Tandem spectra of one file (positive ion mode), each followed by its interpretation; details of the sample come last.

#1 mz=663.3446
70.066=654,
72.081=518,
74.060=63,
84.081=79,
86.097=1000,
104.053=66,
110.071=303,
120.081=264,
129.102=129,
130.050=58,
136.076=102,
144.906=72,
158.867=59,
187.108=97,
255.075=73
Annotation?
Low-mass fragments fit 136.076 C8H10NO+, 130.050 C5H8NO3+, 129.102 C6H13N2O+, 120.081 C8H10N+, 86.097 C5H12N+, 84.081 C5H10N+, 74.060 C3H8NO+, 72.081 C4H10N+, 70.066 C4H8N+. Elutes at 3.0 min.

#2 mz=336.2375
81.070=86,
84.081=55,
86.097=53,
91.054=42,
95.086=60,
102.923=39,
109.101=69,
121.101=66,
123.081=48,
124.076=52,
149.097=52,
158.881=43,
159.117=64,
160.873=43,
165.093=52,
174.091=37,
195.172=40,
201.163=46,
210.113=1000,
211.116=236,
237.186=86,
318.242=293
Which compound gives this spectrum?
Ion formula probably C16H34NO6+. This ion alone may not settle the call. Some main peaks are unassigned, so the spectrum may be mixed. Elutes at 3.7 min.

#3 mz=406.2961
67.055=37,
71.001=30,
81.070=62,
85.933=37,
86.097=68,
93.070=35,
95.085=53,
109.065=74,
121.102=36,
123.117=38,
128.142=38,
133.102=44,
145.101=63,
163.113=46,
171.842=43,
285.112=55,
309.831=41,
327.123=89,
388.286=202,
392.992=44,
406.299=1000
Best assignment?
Mass differences fit H2O to 388.286. Low-mass fragments fit 163.113 C11H15O+, 145.101 C11H13+, 133.102 C10H13+, 123.117 C9H15+, 121.102 C9H13+, 109.065 C7H9O+, 95.085 C7H11+, 93.070 C7H9+, 86.097 C5H12N+, 81.070 C6H9+, 67.055 C5H7+. Elutes at 3.7 min.

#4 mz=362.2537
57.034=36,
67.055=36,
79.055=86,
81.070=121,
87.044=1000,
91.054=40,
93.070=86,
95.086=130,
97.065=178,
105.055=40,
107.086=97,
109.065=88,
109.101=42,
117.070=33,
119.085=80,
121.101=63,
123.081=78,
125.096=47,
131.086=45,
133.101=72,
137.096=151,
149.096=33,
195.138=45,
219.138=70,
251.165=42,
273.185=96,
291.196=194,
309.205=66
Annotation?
Ion C18H36NO6+, likely [M+NH4]+ of C18H32O6; structure open. A better scan would help confirm this. Elutes at 3.5 min.
Assigned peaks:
  m/z 79.055 C6H7+
  m/z 81.070 C6H9+
  m/z 87.044 C4H7O2+
  m/z 93.070 C7H9+
  m/z 95.086 C7H11+
  m/z 97.065 C6H9O+
  m/z 105.055 C4H9O3+
  m/z 107.086 C8H11+
  m/z 109.065 C7H9O+
  m/z 109.101 C8H13+
  m/z 119.085 C9H11+
  m/z 121.101 C9H13+
  m/z 123.081 C8H11O+
  m/z 125.096 C8H13O+
  m/z 131.086 C10H11+
  m/z 133.101 C10H13+
  m/z 137.096 C9H13O+
  m/z 195.138 C12H19O2+
  m/z 251.165 C15H23O3+
  m/z 273.185 C18H25O2+ (H11NO4 lost)
  m/z 291.196 C18H27O3+ (H9NO3 lost)
  m/z 309.205 C18H29O4+ (2 H2O + NH3 lost)
Ranked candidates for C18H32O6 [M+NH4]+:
  delta14-10-PhytoF, CCC(O)C=CC1OC(C(O)CCCCCCCC(=O)O)CC1O: 0.11
  delta14-9-PhytoF, CCC(O)C=CC(O)C1CC(O)C(CCCCCCCC(=O)O)O1: 0.06
  FA 18:2+4O, CCC(O)C1CC(O)C(C=CC(O)CCCCCCCC(=O)O)O1: 0.05
  delta10-13-PhytoF, CCC1OC(C(O)C=CC(O)CCCCCCCC(=O)O)CC1O: 0.04
  none of these: 0.74

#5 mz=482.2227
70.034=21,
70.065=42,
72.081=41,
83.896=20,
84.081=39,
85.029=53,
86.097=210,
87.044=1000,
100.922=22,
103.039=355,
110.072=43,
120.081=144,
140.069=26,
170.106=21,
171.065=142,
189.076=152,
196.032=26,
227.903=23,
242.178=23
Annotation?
Ion formula probably C20H36NO12+. Elutes at 3.4 min.
Assigned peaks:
  m/z 85.029 C4H5O2+
  m/z 87.044 C4H7O2+
  m/z 103.039 C4H7O3+
  m/z 171.065 C8H11O4+
  m/z 189.076 C8H13O5+

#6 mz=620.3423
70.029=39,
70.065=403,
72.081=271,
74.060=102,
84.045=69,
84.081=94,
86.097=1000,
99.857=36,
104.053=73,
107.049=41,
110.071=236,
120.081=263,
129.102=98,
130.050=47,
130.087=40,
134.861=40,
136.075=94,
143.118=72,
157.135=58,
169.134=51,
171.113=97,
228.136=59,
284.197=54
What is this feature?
Low-mass fragments fit 169.134 C9H17N2O+, 157.135 C8H17N2O+, 120.081 C8H10N+, 86.097 C5H12N+, 84.081 C5H10N+, 84.045 C4H6NO+, 74.060 C3H8NO+, 72.081 C4H10N+, 70.065 C4H8N+. Elutes at 3.0 min.

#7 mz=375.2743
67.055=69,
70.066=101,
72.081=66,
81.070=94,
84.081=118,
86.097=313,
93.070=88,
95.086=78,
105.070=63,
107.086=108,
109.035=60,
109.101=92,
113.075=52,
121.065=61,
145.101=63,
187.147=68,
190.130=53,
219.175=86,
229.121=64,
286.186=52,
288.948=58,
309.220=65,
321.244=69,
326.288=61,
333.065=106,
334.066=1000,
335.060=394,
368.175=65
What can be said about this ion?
Low-mass fragments fit 145.101 C11H13+, 109.101 C8H13+, 107.086 C8H11+, 105.070 C8H9+, 95.086 C7H11+, 93.070 C7H9+, 86.097 C5H12N+, 84.081 C5H10N+, 81.070 C6H9+, 72.081 C4H10N+, 70.066 C4H8N+, 67.055 C5H7+. Elutes at 3.5 min.

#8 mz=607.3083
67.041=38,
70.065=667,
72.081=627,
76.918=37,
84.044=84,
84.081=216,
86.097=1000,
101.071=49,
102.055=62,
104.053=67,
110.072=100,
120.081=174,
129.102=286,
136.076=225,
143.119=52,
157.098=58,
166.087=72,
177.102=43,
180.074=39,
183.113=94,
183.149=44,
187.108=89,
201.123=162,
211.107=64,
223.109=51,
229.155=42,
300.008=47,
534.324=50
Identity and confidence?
Low-mass fragments fit 136.076 C8H10NO+, 120.081 C8H10N+, 102.055 C4H8NO2+, 86.097 C5H12N+, 84.081 C5H10N+, 84.044 C4H6NO+, 72.081 C4H10N+, 70.065 C4H8N+. Elutes at 3.0 min.

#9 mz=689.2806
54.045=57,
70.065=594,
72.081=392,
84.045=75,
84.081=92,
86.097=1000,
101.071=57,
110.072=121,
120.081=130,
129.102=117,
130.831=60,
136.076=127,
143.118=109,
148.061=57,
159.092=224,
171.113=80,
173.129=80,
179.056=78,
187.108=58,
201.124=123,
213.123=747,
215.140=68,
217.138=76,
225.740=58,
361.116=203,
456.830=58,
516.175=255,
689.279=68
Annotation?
Ion formula probably C34H42N4NaO10+. This ion alone may not settle the call. Elutes at 3.2 min.
Assigned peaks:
  m/z 70.065 C4H8N+
  m/z 72.081 C4H10N+
  m/z 84.045 C4H6NO+
  m/z 84.081 C5H10N+
  m/z 86.097 C5H12N+
  m/z 101.071 C4H9N2O+
  m/z 110.072 C5H8N3+
  m/z 120.081 C8H10N+
  m/z 129.102 C6H13N2O+
  m/z 136.076 C8H10NO+
  m/z 143.118 C7H15N2O+
  m/z 148.061 C5H10NO4+
  m/z 159.092 C10H11N2+
  m/z 171.113 C8H15N2O2+
  m/z 173.129 C8H17N2O2+
  m/z 201.124 C9H17N2O3+
  m/z 213.123 C10H17N2O3+
  m/z 689.279 precursor

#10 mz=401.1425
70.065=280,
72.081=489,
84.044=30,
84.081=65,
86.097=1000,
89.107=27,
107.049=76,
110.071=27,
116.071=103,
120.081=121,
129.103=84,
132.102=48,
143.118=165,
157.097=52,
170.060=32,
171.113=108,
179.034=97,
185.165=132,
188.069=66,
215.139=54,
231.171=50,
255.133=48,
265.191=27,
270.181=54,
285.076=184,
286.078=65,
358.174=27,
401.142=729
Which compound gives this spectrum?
Low-mass fragments fit 157.097 C7H13N2O2+, 143.118 C7H15N2O+, 129.103 C6H13N2O+, 120.081 C8H10N+, 116.071 C5H10NO2+, 86.097 C5H12N+, 84.081 C5H10N+, 72.081 C4H10N+, 70.065 C4H8N+. Elutes at 2.9 min.

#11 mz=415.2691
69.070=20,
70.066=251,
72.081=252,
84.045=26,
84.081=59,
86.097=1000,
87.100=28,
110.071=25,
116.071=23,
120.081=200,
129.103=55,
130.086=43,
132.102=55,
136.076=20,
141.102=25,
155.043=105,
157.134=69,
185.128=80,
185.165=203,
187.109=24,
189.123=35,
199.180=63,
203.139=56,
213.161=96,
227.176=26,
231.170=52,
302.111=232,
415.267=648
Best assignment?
Low-mass fragments fit 157.134 C8H17N2O+, 129.103 C6H13N2O+, 120.081 C8H10N+, 86.097 C5H12N+, 84.081 C5H10N+, 72.081 C4H10N+, 70.066 C4H8N+. Elutes at 2.9 min.

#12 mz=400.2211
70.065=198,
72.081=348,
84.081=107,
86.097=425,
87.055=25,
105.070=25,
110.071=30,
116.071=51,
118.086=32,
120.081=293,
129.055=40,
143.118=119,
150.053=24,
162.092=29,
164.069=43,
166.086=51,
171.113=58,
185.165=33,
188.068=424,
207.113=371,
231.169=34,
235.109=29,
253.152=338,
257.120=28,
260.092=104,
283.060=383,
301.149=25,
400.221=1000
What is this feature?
Tentatively Ile-Val-Phe, CCC(C)C(N)C(=O)NC(C(=O)NC(Cc1ccccc1)C(=O)O)C(C)C or a related isomer (C20H31N3O4, [M+Na]+). Elutes at 3.1 min.
Assigned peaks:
  m/z 70.065 C4H8N+
  m/z 72.081 C4H10N+
  m/z 84.081 C5H10N+
  m/z 86.097 C5H12N+
  m/z 87.055 C3H7N2O+
  m/z 105.070 C8H9+
  m/z 110.071 C5H8N3+
  m/z 116.071 C5H10NO2+
  m/z 118.086 C5H12NO2+
  m/z 120.081 C8H10N+
  m/z 129.055 C6H9O3+
  m/z 143.118 C7H15N2O+
  m/z 150.053 C6H9NNaO2+
  m/z 162.092 C10H12NO+
  m/z 164.069 C7H11NNaO2+
  m/z 166.086 C9H12NO2+
  m/z 171.113 C8H15N2O2+
  m/z 185.165 C10H21N2O+
  m/z 188.068 C9H11NNaO2+
  m/z 207.113 C11H15N2O2+
  m/z 231.169 C11H23N2O3+
  m/z 253.152 C11H22N2NaO3+
  m/z 260.092 C14H14NO4+
  m/z 400.221 precursor

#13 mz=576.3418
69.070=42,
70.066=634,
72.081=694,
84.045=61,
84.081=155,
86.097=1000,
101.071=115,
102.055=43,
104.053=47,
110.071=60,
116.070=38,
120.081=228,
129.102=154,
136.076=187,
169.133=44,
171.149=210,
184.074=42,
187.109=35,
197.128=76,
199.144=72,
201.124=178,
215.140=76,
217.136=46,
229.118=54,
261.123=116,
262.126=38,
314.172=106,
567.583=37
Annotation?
Low-mass fragments fit 120.081 C8H10N+, 110.071 C5H8N3+, 101.071 C4H9N2O+, 86.097 C5H12N+, 84.081 C5H10N+, 84.045 C4H6NO+, 72.081 C4H10N+, 70.066 C4H8N+. Elutes at 3.0 min.

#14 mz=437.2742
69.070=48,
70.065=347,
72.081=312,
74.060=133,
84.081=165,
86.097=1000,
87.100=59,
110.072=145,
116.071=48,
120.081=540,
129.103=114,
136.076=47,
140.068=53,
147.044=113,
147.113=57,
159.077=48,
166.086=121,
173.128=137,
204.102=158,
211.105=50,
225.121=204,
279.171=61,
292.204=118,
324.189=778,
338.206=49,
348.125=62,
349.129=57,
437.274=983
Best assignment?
Ion C20H38N4NaO5+, likely [M+Na]+ of C20H38N4O5; structure open. A better scan would help confirm this. Elutes at 3.0 min.
Assigned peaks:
  m/z 69.070 C5H9+
  m/z 70.065 C4H8N+
  m/z 72.081 C4H10N+
  m/z 74.060 C3H8NO+
  m/z 84.081 C5H10N+
  m/z 86.097 C5H12N+
  m/z 110.072 C5H8N3+
  m/z 116.071 C5H10NO2+
  m/z 120.081 C8H10N+
  m/z 129.103 C6H13N2O+
  m/z 136.076 C8H10NO+
  m/z 140.068 C5H11NNaO2+
  m/z 147.044 C9H7O2+
  m/z 147.113 C6H15N2O2+
  m/z 159.077 C6H11N2O3+
  m/z 166.086 C9H12NO2+
  m/z 173.128 C8H17N2O2+
  m/z 204.102 C12H14NO2+
  m/z 225.121 C9H18N2NaO3+
  m/z 324.189 C14H27N3NaO4+
  m/z 437.274 precursor

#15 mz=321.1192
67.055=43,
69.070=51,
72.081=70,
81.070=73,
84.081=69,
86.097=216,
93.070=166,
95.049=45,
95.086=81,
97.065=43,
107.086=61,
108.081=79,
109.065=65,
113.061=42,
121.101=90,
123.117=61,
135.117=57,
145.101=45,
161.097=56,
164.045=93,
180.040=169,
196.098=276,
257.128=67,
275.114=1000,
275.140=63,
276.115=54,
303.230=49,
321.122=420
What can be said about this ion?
Ion C14H17N4O5+, likely [M+H]+ of C14H16N4O5; structure open. Likely class: Carboxylic acids and derivatives. A better scan would help confirm this. Elutes at 3.3 min.
Assigned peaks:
  m/z 67.055 C5H7+
  m/z 69.070 C5H9+
  m/z 72.081 C4H10N+
  m/z 81.070 C6H9+
  m/z 84.081 C5H10N+
  m/z 86.097 C5H12N+
  m/z 93.070 C7H9+
  m/z 95.049 C6H7O+
  m/z 95.086 C7H11+
  m/z 97.065 C6H9O+
  m/z 107.086 C8H11+
  m/z 108.081 C7H10N+
  m/z 109.065 C7H9O+
  m/z 121.101 C9H13+
  m/z 135.117 C10H15+
  m/z 145.101 C11H13+
  m/z 164.045 C7H6N3O2+
  m/z 180.040 C7H6N3O3+
  m/z 196.098 C10H14NO3+
  m/z 275.114 C13H15N4O3+ (CH2O2 lost)
  m/z 321.122 precursor

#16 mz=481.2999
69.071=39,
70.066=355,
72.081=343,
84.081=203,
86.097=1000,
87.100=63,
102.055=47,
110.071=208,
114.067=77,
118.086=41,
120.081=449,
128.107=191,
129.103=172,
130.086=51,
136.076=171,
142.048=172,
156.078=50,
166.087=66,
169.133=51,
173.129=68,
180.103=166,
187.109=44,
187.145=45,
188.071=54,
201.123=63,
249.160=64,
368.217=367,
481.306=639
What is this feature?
Low-mass fragments fit 136.076 C8H10NO+, 129.103 C6H13N2O+, 128.107 C7H14NO+, 120.081 C8H10N+, 86.097 C5H12N+, 84.081 C5H10N+, 72.081 C4H10N+, 70.066 C4H8N+. Elutes at 3.3 min.

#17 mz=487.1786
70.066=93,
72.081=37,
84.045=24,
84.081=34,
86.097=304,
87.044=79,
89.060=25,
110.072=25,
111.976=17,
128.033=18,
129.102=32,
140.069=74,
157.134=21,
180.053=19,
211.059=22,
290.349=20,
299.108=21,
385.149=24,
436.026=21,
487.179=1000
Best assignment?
Low-mass fragments fit 157.134 C8H17N2O+, 129.102 C6H13N2O+, 89.060 C4H9O2+, 87.044 C4H7O2+, 86.097 C5H12N+, 84.081 C5H10N+, 84.045 C4H6NO+, 72.081 C4H10N+, 70.066 C4H8N+. Elutes at 3.4 min.

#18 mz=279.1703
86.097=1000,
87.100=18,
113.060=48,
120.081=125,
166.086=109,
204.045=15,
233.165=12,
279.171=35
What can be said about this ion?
[M+H]+ of C15H22N2O3; probably H-Leu-Phe-OH, CC(C)CC(N)C(=O)NC(Cc1ccccc1)C(=O)O or a near isomer. Likely class: Carboxylic acids and derivatives. Elutes at 3.2 min.
Assigned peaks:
  m/z 86.097 C5H12N+
  m/z 113.060 C6H9O2+
  m/z 120.081 C8H10N+
  m/z 166.086 C9H12NO2+
  m/z 279.171 precursor
Ranked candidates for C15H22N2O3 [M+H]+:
  H-Leu-Phe-OH, CC(C)CC(N)C(=O)NC(Cc1ccccc1)C(=O)O: 0.26
  H-Ile-Phe, CCC(C)C(N)C(=O)NC(Cc1ccccc1)C(=O)O: 0.06
  none of these: 0.68

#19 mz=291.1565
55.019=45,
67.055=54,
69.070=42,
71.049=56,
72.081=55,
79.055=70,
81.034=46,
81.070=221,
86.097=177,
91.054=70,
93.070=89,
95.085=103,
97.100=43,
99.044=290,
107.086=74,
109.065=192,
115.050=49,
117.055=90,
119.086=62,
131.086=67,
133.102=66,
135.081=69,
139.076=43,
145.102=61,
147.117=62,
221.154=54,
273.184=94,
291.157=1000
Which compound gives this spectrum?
Low-mass fragments fit 147.117 C11H15+, 135.081 C9H11O+, 133.102 C10H13+, 119.086 C9H11+, 117.055 C5H9O3+, 115.050 C4H7N2O2+, 109.065 C7H9O+, 107.086 C8H11+, 97.100 C7H13+, 95.085 C7H11+, 93.070 C7H9+, 91.054 C7H7+, 86.097 C5H12N+, 81.070 C6H9+, 81.034 C5H5O+, 79.055 C6H7+, 72.081 C4H10N+, 71.049 C4H7O+, 69.070 C5H9+, 67.055 C5H7+. Elutes at 3.4 min.
